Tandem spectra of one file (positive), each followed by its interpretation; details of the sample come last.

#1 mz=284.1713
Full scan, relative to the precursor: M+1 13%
110.0712	100	C5H8N3+
84.0807	9	C5H10N+
83.0603	9	C4H7N2+
156.0768	7	C6H10N3O2+
93.0446	5	C5H5N2+
129.1022	4	C6H13N2O+
ID: Tentatively Histidinyl-Lysine, NCCCCC(NC(=O)C(N)Cc1c[nH]cn1)C(=O)O or a related isomer (C12H21N5O3, [M+H]+). Likely class: Carboxylic acids and derivatives. Confidence 0.51. Observed at 997 s. CE 50.
Possible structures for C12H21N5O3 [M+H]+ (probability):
  Histidinyl-Lysine, NCCCCC(NC(=O)C(N)Cc1c[nH]cn1)C(=O)O: 0.33
  lysylhistidine, NCCCCC(N)C(=O)NC(Cc1cnc[nH]1)C(=O)O: 0.14
  something else: 0.53

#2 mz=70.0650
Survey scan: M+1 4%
70.0650	100	C4H8N+ precursor
68.0493	1
43.0541	1	C3H7+ (HCN lost)
41.0385	1	C3H5+ (CH3N lost)
ID: Composition C4H8N+; not identified further. Confidence 0.99. Observed at 997 s. CE 50.

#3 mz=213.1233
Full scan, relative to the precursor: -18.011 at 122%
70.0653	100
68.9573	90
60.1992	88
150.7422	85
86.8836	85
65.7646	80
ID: Composition C10H17N2O3+; not identified further. This scan alone may not settle the call. Much of the strong signal is not assigned to this ion. Observed at 997 s. CE 50.

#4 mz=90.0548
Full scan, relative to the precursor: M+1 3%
44.0494	100	C2H6N+ (CH2O2 lost)
ID: [M+H]+ of C3H7NO2; best candidate, uncertain: Alanine, CC(N)C(=O)O. Confidence 0.51. Observed at 996 s. CE 50.
Possible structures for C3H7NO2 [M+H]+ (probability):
  Alanine, CC(N)C(=O)O: 0.51
  Sarcosine, CNCC(=O)O: 0.13
  something else: 0.36

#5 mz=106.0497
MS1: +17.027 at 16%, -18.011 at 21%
60.0443	100	C2H6NO+ (CH2O2 lost)
80.3045	12
52.9500	10
76.7576	10
62.8493	9
74.8472	9
ID: Likely formula C3H7NO3 ([M+H]+, ion C3H8NO3+). Confidence 0.89. Observed at 997 s. CE 50.
Possible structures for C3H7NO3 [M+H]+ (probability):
  SERINE, NC(CO)C(=O)O: 0.15
  something else: 0.85

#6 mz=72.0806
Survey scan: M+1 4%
72.0807	100	C4H10N+ precursor
55.0542	81	C4H7+ (NH3 lost)
57.0572	13
ID: Composition C4H10N+; not identified further. Confidence 1.00. Observed at 997 s. CE 50.

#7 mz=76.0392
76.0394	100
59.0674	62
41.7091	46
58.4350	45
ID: Tentative composition C2H6NO2+. This scan alone may not settle the call. Observed at 998 s. CE 50.

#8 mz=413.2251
110.0712	100	C5H8N3+
84.0807	33	C5H10N+
129.1023	12	C6H13N2O+
83.0603	10	C4H7N2+
93.0448	6	C5H5N2+
276.1563	6	C12H18N7O+
ID: Tentative composition C16H29N8O5+. Confidence 0.61. The spectrum may be mixed. Observed at 998 s. CE 50.

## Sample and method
Organism or sample type: Escherichia coli
Acquired on: Thermo Orbitrap Exploris 240
Time: 4 h
Treatment: untreated growth control
Strain: clinical isolate
Material: culture supernatant
Dataset: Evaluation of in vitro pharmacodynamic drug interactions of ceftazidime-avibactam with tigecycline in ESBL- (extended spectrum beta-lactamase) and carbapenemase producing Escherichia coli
